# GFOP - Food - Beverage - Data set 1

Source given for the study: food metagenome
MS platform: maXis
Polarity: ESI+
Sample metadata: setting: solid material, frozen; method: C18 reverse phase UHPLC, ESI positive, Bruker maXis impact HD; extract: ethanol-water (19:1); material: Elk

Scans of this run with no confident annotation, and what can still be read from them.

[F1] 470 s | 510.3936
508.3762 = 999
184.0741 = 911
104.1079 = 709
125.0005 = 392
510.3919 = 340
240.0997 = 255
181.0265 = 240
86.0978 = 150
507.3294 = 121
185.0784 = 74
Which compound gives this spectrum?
Composition C26H57NO6P+; not identified further. Class: Glycerophospholipids. (p = 1.00)

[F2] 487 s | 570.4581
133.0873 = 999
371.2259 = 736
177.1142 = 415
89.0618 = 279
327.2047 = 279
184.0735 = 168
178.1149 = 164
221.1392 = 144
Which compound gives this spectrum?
Best ion formula, uncertain: C29H64NO9+. This scan alone may not settle the call.

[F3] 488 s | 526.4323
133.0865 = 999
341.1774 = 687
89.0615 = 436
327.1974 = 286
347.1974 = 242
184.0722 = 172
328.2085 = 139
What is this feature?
Composition C27H60NO8+; not identified further. This scan alone may not settle the call.

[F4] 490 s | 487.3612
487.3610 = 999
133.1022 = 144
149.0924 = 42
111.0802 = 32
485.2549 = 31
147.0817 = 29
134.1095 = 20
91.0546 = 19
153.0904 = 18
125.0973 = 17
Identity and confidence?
Ion C25H52NaO7+, likely [M+Na]+ of C25H52O7; structure open. This ion alone may not settle the call. (p = 0.86)

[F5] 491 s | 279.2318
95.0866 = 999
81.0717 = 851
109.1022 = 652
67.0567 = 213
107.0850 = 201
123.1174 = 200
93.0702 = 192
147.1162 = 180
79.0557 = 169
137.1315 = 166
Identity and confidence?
Composition C18H31O2+; not identified further. This scan alone may not settle the call. (p = 0.98)

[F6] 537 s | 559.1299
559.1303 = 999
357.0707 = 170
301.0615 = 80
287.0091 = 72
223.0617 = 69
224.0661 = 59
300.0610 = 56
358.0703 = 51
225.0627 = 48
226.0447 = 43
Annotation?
Likely siloxane background ion. This scan alone may not settle the call. (p = 0.93)

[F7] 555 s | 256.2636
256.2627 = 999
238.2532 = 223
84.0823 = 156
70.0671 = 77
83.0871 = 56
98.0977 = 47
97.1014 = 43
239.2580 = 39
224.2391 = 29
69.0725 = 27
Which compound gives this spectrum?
Composition C16H34NO+; not identified further. This scan alone may not settle the call.

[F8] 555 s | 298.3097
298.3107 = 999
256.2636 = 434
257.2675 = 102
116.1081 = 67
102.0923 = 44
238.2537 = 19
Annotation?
Peaks explained: 256.2636 C16H34NO+, 238.2537 C16H32N+, 116.1081 C6H14NO+, 102.0923 C5H12NO+. Ion C19H40NO+, likely [M+H]+ of C19H39NO; structure open. (p = 0.99).
Candidates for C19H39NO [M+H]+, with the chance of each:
Hexadecanoic acid propylamide, CCCCCCCCCCCCCCCC(=O)NCCC (0.15)
Palmitoylisopropylamide, CCCCCCCCCCCCCCCC(=O)NC(C)C (0.09)
other (0.76)

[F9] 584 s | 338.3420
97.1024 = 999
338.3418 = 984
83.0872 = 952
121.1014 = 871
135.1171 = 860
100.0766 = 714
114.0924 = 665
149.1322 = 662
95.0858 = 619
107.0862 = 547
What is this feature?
Ion C22H44NO+, likely [M+H]+ of C22H43NO; structure open. (p = 0.96)

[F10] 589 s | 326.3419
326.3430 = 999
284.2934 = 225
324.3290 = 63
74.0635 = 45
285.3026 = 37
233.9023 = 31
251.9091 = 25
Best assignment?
Composition C21H44NO+; not identified further. This scan alone may not settle the call.

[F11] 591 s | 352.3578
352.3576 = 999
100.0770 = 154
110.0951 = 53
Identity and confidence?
Best ion formula, uncertain: C23H46NO+. This scan alone may not settle the call.

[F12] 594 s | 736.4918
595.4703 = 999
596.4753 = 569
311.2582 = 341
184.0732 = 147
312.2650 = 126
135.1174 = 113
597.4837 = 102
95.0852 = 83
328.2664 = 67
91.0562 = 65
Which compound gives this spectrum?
Composition C41H71NO8P+; not identified further.

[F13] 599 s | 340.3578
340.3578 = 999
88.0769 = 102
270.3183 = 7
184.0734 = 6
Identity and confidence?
Best ion formula, uncertain: C22H46NO+. (p = 0.85)

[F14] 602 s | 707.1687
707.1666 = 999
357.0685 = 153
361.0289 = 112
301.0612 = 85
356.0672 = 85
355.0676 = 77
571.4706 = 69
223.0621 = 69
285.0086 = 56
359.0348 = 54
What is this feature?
Likely siloxane background ion. This scan alone may not settle the call. (p = 0.93)

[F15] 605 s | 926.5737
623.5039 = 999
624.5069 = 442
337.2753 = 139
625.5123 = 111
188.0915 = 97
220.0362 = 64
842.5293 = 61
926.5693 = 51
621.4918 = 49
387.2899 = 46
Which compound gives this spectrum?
[M+H]+ of C49H84NO13P; a weak lead is CCC=CCC=CCC=CCC=CCC=CCC=CCCC(=O)OC(COC(=O)CCCCCCCCCCCCCCC)COP(=O)(O)OCCNCC1(O)OCC(O)C(O)C1O or something close to it. (p = 0.54).
Candidates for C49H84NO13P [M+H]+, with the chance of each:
CCC=CCC=CCC=CCC=CCC=CCC=CCCC(=O)OC(COC(=O)CCCCCCCCCCCCCCC)COP(=O)(O)OCCNCC1(O)OCC(O)C(O)C1O (0.54)
other (0.46)

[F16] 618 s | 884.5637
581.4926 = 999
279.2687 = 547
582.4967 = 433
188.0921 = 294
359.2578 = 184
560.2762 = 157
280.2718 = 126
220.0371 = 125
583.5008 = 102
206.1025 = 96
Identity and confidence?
Ion C47H83NO12P+, likely [M+H]+ of C47H82NO12P; structure open. (p = 0.78).
Candidates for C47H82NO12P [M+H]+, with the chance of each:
CCC=CCC=CCC=CCC=CCC=CCCCC(=O)OC(COC=CCCCCCCCCCCCCCC)COP(=O)(O)OCCNCC1(O)OCC(O)C(O)C1O (in silico) (0.17)
other (0.83)

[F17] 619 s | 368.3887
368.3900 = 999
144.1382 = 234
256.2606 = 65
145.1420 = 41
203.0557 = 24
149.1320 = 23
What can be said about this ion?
[M+H]+ of C24H49NO; a weak lead is N-octylhexadecanamide, CCCCCCCCCCCCCCCC(=O)NCCCCCCCC or something close to it. This scan alone may not settle the call. (p = 0.50).
Candidates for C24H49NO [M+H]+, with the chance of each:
N-octylhexadecanamide, CCCCCCCCCCCCCCCC(=O)NCCCCCCCC (0.31)
N-hexadecyloctanamide, CCCCCCCCCCCCCCCCNC(=O)CCCCCCC (0.24)
14-methyl-N-octylpentadecanamide, CCCCCCCCNC(=O)CCCCCCCCCCCCC(C)C (0.04)
other (0.41)

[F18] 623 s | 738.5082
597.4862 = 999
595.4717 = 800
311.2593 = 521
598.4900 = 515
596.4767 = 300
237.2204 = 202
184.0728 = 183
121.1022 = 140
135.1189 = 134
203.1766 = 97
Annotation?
Composition C41H73NO8P+; not identified further. Class: Glycerophospholipids. (p = 1.00)

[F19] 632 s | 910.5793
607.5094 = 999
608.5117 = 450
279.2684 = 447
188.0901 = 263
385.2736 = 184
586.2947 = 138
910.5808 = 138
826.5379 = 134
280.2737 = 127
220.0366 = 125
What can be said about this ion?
Peaks explained: 279.2684 C19H35O+, 220.0366 C7H11NO5P+. [M+H]+ of C49H84NO12P; a weak lead is CCC=CCC=CCC=CCC=CCC=CCC=CCCC(=O)OC(COC=CCCCCCCCCCCCCCC)COP(=O)(O)OCCNCC1(O)OCC(O)C(O)C1O or something close to it. (p = 0.58).
Candidates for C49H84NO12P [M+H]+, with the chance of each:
CCC=CCC=CCC=CCC=CCC=CCC=CCCC(=O)OC(COC=CCCCCCCCCCCCCCC)COP(=O)(O)OCCNCC1(O)OCC(O)C(O)C1O (0.58)
other (0.42)

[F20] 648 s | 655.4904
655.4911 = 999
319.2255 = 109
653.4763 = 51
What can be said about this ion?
Best ion formula, uncertain: C39H68NaO6+. This scan alone may not settle the call. (p = 0.72)

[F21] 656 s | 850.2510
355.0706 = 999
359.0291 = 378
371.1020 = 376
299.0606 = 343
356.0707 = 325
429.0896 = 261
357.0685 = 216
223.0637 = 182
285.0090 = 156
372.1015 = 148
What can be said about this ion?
Likely siloxane background ion. (p = 0.95)

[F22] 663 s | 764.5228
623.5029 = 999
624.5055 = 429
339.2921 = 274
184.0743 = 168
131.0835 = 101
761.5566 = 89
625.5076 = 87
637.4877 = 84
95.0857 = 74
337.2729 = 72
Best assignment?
Composition C43H75NO8P+; not identified further.

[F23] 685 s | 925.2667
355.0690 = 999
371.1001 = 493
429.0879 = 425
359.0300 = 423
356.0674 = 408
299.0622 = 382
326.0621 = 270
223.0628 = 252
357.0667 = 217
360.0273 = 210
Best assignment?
Likely siloxane background ion. (p = 0.95)

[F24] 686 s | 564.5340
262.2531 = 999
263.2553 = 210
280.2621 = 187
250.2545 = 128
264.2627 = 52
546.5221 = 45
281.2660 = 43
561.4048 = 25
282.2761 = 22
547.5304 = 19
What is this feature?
A weak lead: Cer 36:2;O2, C36H69NO3, [M+H]+. This scan alone may not settle the call. (p = 0.51)

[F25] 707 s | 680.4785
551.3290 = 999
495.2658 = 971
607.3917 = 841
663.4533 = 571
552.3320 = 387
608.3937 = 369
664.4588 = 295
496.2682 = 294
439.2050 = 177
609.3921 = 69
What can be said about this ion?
Main product ions: 663.4533 C42H64O4P+, 607.3917 C38H56O4P+, 551.3290 C34H48O4P+, 495.2658 C30H40O4P+, 439.2050 C26H32O4P+. [M+NH4]+ of C42H63O4P, probably Tris(2,4-di-tert-butylphenyl)phosphate, CC(C)(C)c1ccc(OP(=O)(Oc2ccc(C(C)(C)C)cc2C(C)(C)C)Oc2ccc(C(C)(C)C)cc2C(C)(C)C)c(C(C)(C)C)c1. Class: Organic phosphoric acids and derivatives. (p = 0.80).
Candidates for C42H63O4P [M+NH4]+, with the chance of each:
Tris(2,4-di-tert-butylphenyl)phosphate, CC(C)(C)c1ccc(OP(=O)(Oc2ccc(C(C)(C)C)cc2C(C)(C)C)Oc2ccc(C(C)(C)C)cc2C(C)(C)C)c(C(C)(C)C)c1 (0.80)
other (0.20)

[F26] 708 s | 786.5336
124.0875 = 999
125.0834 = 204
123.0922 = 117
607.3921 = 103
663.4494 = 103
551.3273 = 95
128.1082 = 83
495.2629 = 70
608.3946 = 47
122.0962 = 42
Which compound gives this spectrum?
Low-mass fragments fit 124.0875 C6H10N3+, 123.0922 C7H11N2+.

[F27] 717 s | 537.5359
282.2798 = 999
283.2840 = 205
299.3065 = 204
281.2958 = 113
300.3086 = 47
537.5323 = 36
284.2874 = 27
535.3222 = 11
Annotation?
Main product ions: 299.3065 C18H39N2O+, 282.2798 C18H36NO+. [M+H]+ of C34H68N2O2; a weak lead is N-[2-(hexadecanoylamino)ethyl]hexadecanamide, CCCCCCCCCCCCCCCC(=O)NCCNC(=O)CCCCCCCCCCCCCCC or something close to it. Class: Fatty Acyls. (p = 0.68).
Candidates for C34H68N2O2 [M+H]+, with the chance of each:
N-[2-(hexadecanoylamino)ethyl]hexadecanamide, CCCCCCCCCCCCCCCC(=O)NCCNC(=O)CCCCCCCCCCCCCCC (0.68)
other (0.32)

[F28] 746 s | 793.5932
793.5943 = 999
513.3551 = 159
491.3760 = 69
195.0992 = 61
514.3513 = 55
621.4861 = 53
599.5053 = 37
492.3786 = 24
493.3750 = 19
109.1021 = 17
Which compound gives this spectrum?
Ion C48H82NaO7+, likely [M+Na]+ of C48H82O7; structure open. (p = 0.79)

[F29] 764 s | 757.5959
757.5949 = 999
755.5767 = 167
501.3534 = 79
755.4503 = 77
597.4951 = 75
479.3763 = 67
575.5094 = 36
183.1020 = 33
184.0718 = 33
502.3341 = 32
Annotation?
Composition C45H82NaO7+; not identified further. This scan alone may not settle the call.

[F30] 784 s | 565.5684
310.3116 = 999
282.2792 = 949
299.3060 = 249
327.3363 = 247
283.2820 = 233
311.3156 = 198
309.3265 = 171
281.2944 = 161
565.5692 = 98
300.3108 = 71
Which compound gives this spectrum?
[M+H]+ of C36H72N2O2; a weak lead is N-[2-(hexadecanoylamino)ethyl]octadecanamide, CCCCCCCCCCCCCCCCCC(=O)NCCNC(=O)CCCCCCCCCCCCCCC or something close to it. (p = 0.64).
Candidates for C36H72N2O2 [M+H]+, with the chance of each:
N-[2-(hexadecanoylamino)ethyl]octadecanamide, CCCCCCCCCCCCCCCCCC(=O)NCCNC(=O)CCCCCCCCCCCCCCC (0.64)
other (0.36)
